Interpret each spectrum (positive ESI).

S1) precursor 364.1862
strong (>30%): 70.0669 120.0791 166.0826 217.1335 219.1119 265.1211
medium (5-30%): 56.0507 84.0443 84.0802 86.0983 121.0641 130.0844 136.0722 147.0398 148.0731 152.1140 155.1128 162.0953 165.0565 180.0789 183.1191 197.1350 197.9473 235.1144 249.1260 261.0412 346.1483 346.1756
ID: Ion formula probably C18H26N3O5+. This spectrum alone may not be enough to confirm it. (p = 0.73). RT 193 s.
Structure candidates for C18H25N3O5 [M+H]+, most likely first: Libenzapril, NCCCCC(NC1CCc2ccccc2N(CC(=O)O)C1=O)C(=O)O (0.12) | not listed (0.88)
Fragment ions: 346.1756 = C18H24N3O4+ | 265.1211 = C16H15N3O+• | 249.1260 = C16H15N3+• | 219.1119 = C12H15N2O2+ | 217.1335 = C13H17N2O+ | 166.0826 = C4H12N3O4+ | 147.0398 = C4H7N2O4+ | 136.0722 = C3H10N3O3+ | 121.0641 = C8H9O+ | 84.0802 = C5H10N+ | 84.0443 = C4H6NO+ | 56.0507 = C3H6N+

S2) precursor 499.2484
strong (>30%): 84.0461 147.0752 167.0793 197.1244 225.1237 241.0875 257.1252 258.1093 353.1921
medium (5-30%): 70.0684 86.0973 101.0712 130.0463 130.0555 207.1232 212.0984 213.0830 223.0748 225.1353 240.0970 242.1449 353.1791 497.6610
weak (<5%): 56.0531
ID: Precursor loses C6H10O4 to 353.1921. Small ions: 101.0712 C4H9N2O+, 86.0973 C5H12N+. RT 193 s.

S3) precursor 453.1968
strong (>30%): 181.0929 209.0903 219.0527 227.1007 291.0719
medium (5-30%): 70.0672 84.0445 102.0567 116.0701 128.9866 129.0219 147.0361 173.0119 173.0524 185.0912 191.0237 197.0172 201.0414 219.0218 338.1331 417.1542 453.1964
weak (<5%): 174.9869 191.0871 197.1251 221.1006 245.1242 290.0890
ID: Ion formula probably C20H29N4O8+. (p = 0.57). RT 194 s.
Fragment ions: 453.1964 = C20H29N4O8+ precursor | 417.1542 = C20H23N3O7+• | 338.1331 = C15H20N3O6+ | 291.0719 = C12H11N4O5+ | 290.0890 = C11H16NO8+ | 245.1242 = C9H17N4O4+ | 201.0414 = C9H5N4O2+ | 185.0912 = C8H13N2O3+ | 181.0929 = C4H13N4O4+ | 174.9869 = C5H3O7+ | 116.0701 = C5H10NO2+ | 84.0445 = C4H6NO+

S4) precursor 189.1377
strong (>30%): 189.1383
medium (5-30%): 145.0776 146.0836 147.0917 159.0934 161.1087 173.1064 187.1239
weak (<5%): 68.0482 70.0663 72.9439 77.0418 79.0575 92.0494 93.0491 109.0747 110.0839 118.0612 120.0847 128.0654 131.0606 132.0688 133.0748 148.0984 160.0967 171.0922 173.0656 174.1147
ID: Precursor loses C3H6 to 147.0917, C4H8 to 133.0748. Small ions: 147.0917 C9H11N2+, 131.0606 C8H7N2+, 92.0494 C6H6N+, 70.0663 C4H8N+. RT 195 s.

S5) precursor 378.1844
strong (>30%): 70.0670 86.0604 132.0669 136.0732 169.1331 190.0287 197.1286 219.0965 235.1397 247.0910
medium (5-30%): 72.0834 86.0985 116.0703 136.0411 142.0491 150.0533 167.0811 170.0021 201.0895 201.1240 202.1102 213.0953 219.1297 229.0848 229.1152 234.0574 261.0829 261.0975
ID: Small ions: 116.0703 C5H10NO2+, 86.0604 C4H8NO+. RT 196 s.

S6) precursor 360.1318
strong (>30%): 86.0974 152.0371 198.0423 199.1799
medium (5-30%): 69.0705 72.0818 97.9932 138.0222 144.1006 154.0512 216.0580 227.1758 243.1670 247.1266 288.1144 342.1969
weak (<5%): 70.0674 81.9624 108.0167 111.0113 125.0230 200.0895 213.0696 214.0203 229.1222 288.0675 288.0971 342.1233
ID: Small ions: 86.0974 C5H12N+, 72.0818 C4H10N+, 69.0705 C5H9+. RT 197 s.

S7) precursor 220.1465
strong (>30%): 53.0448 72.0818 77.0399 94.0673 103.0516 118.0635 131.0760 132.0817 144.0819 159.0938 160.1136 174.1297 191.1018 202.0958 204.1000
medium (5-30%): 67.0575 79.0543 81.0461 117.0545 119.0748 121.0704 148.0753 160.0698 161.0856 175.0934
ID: Small ions: 144.0819 C10H10N+, 79.0543 C6H7+, 72.0818 C4H10N+. RT 200 s.

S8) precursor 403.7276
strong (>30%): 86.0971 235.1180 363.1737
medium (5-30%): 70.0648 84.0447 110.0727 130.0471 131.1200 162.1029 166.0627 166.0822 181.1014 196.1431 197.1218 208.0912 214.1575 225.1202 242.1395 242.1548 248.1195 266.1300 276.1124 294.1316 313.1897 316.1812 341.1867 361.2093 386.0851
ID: Small ions: 86.0971 C5H12N+, 84.0447 C4H6NO+, 70.0648 C4H8N+. RT 200 s.

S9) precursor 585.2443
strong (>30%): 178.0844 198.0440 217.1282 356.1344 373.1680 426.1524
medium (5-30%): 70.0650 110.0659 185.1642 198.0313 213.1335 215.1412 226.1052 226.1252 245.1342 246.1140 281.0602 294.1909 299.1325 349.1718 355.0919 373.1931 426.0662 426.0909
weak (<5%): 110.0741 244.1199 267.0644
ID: Ion formula probably C26H33N8O8+. Another ion of the same compound would help confirm this. (p = 0.58). RT 200 s.
Fragment ions: 426.1524 = C19H20N7O5+ | 426.0909 = C18H14N6O7+• | 426.0662 = C18H12N5O8+ | 299.1325 = C7H19N6O7+ | 246.1140 = C14H16NO3+ | 245.1342 = C19H17+ | 215.1412 = C13H17N3+• | 198.0440 = C11H6N2O2+• | 185.1642 = C10H21N2O+ | 70.0650 = C4H8N+

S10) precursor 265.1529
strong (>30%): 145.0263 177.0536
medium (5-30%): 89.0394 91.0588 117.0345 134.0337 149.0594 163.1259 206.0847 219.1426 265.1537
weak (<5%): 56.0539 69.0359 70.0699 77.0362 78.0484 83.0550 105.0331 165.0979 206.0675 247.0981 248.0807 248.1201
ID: Composition C14H21N2O3+; not identified further. A better scan would help confirm this. RT 202 s.

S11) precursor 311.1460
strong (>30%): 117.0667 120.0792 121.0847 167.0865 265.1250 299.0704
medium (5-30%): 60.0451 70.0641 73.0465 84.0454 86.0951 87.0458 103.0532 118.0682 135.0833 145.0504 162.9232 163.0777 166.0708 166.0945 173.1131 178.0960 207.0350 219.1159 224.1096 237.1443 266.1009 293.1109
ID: Small ions: 84.0454 C4H6NO+, 70.0641 C4H8N+, 60.0451 C2H6NO+. RT 202 s.

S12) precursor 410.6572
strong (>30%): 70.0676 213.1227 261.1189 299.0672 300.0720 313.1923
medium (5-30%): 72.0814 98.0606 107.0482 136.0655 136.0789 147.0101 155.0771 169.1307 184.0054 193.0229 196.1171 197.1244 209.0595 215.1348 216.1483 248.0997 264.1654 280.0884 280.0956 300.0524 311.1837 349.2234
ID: Small ions: 98.0606 C5H8NO+, 72.0814 C4H10N+. RT 205 s.

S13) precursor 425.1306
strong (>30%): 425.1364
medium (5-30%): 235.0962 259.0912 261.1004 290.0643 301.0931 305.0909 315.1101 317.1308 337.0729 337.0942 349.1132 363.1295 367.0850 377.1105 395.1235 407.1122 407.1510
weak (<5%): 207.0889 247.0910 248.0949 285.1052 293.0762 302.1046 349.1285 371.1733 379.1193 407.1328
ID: Precursor loses CH2O to 395.1235. RT 206 s.

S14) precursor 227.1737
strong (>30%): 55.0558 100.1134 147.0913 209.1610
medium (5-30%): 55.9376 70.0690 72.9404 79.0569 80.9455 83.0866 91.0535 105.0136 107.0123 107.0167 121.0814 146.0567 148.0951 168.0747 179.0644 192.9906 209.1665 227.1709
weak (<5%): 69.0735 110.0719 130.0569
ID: Ion formula probably C12H23N2O2+. This spectrum alone may not be enough to confirm it. RT 208 s.

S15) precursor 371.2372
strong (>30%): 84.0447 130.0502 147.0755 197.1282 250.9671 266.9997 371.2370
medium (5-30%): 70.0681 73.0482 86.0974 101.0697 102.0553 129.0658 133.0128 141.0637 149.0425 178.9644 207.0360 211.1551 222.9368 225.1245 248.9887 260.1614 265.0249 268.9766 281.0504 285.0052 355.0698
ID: Small ions: 130.0502 C5H8NO3+, 129.0658 C5H9N2O2+, 102.0553 C4H8NO2+, 86.0974 C5H12N+, 84.0447 C4H6NO+. RT 208 s.

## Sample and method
Source given for the study: vinegar
Instrument: Agilent 5977B,  TripleTOF5600
Run details: material: commercial vinegar
Data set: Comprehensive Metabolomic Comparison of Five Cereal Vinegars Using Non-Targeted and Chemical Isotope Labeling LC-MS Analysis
Keywords: GC-MS, LC-MS
Accession: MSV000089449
